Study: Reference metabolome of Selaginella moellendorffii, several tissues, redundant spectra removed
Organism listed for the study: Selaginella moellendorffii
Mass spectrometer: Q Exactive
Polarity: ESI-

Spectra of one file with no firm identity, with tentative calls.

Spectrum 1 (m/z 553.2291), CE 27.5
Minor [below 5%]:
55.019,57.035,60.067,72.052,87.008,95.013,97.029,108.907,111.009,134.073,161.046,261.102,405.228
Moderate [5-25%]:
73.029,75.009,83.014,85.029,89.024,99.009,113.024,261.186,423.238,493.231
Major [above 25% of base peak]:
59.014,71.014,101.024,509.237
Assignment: Likely formula C27H38O12 ([M-H]-, ion C27H37O12-). (p = 0.96).
Peak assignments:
- 59.014 = C2H3O2-
- 71.014 = C3H3O2-
- 73.029 = C3H5O2-
- 75.009 = C2H3O3-
- 83.014 = C4H3O2-
- 85.029 = C4H5O2-
- 89.024 = C3H5O3-
- 99.009 = C4H3O3-
- 101.024 = C4H5O3-
- 113.024 = C5H5O3-
- 261.186 = C17H25O2-

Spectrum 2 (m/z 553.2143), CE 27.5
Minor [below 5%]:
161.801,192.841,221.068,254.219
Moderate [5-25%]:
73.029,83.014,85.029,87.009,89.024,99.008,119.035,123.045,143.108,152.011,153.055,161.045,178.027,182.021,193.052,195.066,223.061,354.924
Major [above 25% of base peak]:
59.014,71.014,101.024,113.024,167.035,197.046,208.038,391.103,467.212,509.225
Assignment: Ion formula probably C23H37O15-. (p = 0.84).
Peak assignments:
- 59.014 = C2H3O2-
- 71.014 = C3H3O2-
- 73.029 = C3H5O2-
- 83.014 = C4H3O2-
- 85.029 = C4H5O2-
- 87.009 = C3H3O3-
- 89.024 = C3H5O3-
- 99.008 = C4H3O3-
- 101.024 = C4H5O3-
- 113.024 = C5H5O3-
- 119.035 = C4H7O4-
- 123.045 = C7H7O2-
- 143.108 = C8H15O2-
- 153.055 = C8H9O3-
- 161.045 = C6H9O5-
- 167.035 = C8H7O4-
- 193.052 = C10H9O4-
- 195.066 = C10H11O4-
- 197.046 = C9H9O5-
- 208.038 = C10H8O5-•
- 221.068 = C8H13O7-
- 223.061 = C11H11O5-
- 509.225 = C22H37O13- loss of CO2
Chance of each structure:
- CC1OC(OC2CCCCC2OC2OC(CO)C(O)C(O)C2OCCC(C(=O)O)C(=O)O)C(O)C(O)C1O as [M-H]-: 0.18
- CC(=CCOC1OC(CO)C(O)C(O)C1O)CCC=C(C)C(=O)OC1OC(CO)C(O)C(O)C1O as [M+HCOO]-: 0.05
- none of these: 0.77

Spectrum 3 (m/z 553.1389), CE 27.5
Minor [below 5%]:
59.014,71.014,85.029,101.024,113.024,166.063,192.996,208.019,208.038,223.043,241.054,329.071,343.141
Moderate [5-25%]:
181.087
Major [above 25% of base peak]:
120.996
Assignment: Tentative formulas, best first: C25H29O12S- (score 0.56, explains 93%); C27H26N2O9P- (score 0.36, explains 100%). Top candidate: [M-H]- of C25H30O12S. Assuming C25H29O12S-: fragments: 343.141 C16H23O8-, 241.054 C11H13O4S-, 181.087 C10H13O3-, 120.996 C3H5O3S-. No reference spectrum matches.

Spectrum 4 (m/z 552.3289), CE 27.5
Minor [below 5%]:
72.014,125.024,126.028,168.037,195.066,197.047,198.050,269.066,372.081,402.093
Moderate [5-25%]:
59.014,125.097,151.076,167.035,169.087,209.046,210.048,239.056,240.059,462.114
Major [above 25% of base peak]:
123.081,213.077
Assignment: Low-mass fragments fit 125.097 C8H13O-, 123.081 C8H11O-, 59.014 C2H3O2-. Tentative formulas, best first: C28H46N3O8- (score 0.32, explains 79%). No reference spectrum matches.

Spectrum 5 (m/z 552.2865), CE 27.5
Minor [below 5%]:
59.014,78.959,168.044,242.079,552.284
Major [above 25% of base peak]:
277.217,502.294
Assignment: A weak lead: LPC 18:3, C26H48NO7P, [M+Cl]-. (p = 0.60).
Peak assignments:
- 277.217 = C18H29O2-
- 552.284 = C26H48ClNO7P- precursor

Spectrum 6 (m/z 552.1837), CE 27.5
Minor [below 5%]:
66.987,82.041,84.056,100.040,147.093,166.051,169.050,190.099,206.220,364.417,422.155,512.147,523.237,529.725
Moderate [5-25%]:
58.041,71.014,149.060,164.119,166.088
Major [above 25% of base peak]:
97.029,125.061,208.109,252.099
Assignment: Tentative formulas, best first: C24H30N3O12- (score 0.58, explains 86%). Top candidate: [M-H]- of C24H31N3O12. Assuming C24H30N3O12-: fragments: 252.099 C11H14N3O4-, 208.109 C10H14N3O2-, 169.050 C8H9O4-, 166.088 C9H12NO2-, 164.119 C9H14N3-, 149.060 C9H9O2-, 147.093 C9H11N2-, 125.061 C7H9O2-, 97.029 C5H5O2-, 71.014 C3H3O2-. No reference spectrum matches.

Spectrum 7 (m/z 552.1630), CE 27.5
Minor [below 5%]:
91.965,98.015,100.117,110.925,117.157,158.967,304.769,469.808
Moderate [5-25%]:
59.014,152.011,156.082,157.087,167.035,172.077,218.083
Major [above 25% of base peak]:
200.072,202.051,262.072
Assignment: Low-mass fragments fit 157.087 C8H13O3-, 156.082 C11H10N-, 59.014 C2H3O2-. Tentative formulas, best first: C27H26N3O10- (score 0.44, explains 73%). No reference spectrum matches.

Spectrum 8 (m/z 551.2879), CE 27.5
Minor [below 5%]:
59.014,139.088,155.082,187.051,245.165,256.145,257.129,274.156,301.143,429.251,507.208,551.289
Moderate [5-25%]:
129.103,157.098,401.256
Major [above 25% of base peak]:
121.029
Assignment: Low-mass fragments fit 129.103 C6H13N2O-. Tentative formulas, best first: C30H39N4O6- (score 0.19, explains 86%). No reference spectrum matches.

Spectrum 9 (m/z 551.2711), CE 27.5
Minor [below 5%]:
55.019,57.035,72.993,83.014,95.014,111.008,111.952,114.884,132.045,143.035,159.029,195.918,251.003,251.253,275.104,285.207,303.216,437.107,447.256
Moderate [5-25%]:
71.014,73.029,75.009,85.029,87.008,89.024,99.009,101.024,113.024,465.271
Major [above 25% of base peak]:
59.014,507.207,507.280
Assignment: Likely formula C25H44O13 ([M-H]-, ion C25H43O13-). (p = 0.86).
Peak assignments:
- 59.014 = C2H3O2-
- 71.014 = C3H3O2-
- 73.029 = C3H5O2-
- 75.009 = C2H3O3-
- 85.029 = C4H5O2-
- 87.008 = C3H3O3-
- 89.024 = C3H5O3-
- 99.009 = C4H3O3-
- 101.024 = C4H5O3-
- 113.024 = C5H5O3-
- 465.271 = C22H41O10- loss of C3H2O3
- 507.280 = C24H43O11- loss of CO2

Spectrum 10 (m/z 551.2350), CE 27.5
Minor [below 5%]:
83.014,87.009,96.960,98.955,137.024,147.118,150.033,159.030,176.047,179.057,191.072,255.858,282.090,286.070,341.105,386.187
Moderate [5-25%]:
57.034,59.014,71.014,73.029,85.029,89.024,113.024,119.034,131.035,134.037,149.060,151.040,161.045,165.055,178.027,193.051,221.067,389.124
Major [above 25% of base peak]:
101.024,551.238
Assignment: Ion formula probably C24H39O14-. (p = 0.87).
Peak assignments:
- 57.034 = C3H5O-
- 59.014 = C2H3O2-
- 71.014 = C3H3O2-
- 73.029 = C3H5O2-
- 83.014 = C4H3O2-
- 85.029 = C4H5O2-
- 87.009 = C3H3O3-
- 89.024 = C3H5O3-
- 101.024 = C4H5O3-
- 113.024 = C5H5O3-
- 119.034 = C4H7O4-
- 131.035 = C5H7O4-
- 134.037 = C8H6O2-•
- 137.024 = C7H5O3-
- 147.118 = C11H15-
- 149.060 = C9H9O2-
- 150.033 = C8H6O3-•
- 151.040 = C8H7O3-
- 159.030 = C6H7O5-
- 161.045 = C6H9O5-
- 165.055 = C9H9O3-
- 178.027 = C9H6O4-•
- 179.057 = C6H11O6-
- 191.072 = C11H11O3-
- 193.051 = C10H9O4-
- 221.067 = C8H13O7-
- 551.238 = C24H39O14- precursor

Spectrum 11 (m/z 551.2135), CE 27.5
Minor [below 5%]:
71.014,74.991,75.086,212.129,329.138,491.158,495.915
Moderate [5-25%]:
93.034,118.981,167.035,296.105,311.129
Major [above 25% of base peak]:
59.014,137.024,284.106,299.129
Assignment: Likely formula C25H32O10 ([M+CH3COO]-, ion C27H35O12-). (p = 0.73).
Peak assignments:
- 59.014 = C2H3O2-
- 93.034 = C6H5O-
- 137.024 = C7H5O3-
- 167.035 = C8H7O4-
- 284.106 = C17H16O4-•
- 296.105 = C18H16O4-•
- 299.129 = C18H19O4-
- 311.129 = C19H19O4-

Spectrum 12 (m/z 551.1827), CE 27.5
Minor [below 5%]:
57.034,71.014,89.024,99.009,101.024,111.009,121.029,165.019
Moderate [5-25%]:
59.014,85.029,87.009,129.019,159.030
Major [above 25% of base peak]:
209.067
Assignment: Low-mass fragments fit 87.009 C3H3O3-, 85.029 C4H5O2-, 59.014 C2H3O2-. Tentative formulas, best first: C32H27N2O7- (score 0.30, explains 95%). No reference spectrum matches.

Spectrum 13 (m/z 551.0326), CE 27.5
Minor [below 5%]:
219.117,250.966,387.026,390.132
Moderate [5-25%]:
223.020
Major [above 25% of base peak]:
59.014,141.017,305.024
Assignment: Reads as salt cluster ion (C14H21O14Na6-). (p = 0.94)

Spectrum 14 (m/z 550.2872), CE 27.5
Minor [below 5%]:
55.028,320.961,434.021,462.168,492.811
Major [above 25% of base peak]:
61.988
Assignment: Tentative formulas, best first: C25H44NO12- (score 0.53, explains 52%). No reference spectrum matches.

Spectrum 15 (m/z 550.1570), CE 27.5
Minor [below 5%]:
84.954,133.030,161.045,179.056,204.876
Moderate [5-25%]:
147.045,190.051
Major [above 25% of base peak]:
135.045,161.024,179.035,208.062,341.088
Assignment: Ion formula probably C25H28NO13-. (p = 0.81).
Peak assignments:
- 135.045 = C8H7O2-
- 147.045 = C9H7O2-
- 161.024 = C9H5O3-
- 179.035 = C9H7O4-
- 179.056 = C6H11O6-
- 190.051 = C10H8NO3-
- 208.062 = C10H10NO4-
- 341.088 = C15H17O9-

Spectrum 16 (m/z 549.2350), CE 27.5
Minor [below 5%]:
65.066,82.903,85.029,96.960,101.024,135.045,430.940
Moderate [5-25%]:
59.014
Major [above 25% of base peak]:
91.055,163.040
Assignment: Tentative formulas, best first: C28H37O11- (score 0.85, explains 80%). Assuming C28H37O11-: main product ions: 163.040 C9H7O3-, 91.055 C7H7-, 59.014 C2H3O2-. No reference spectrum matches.
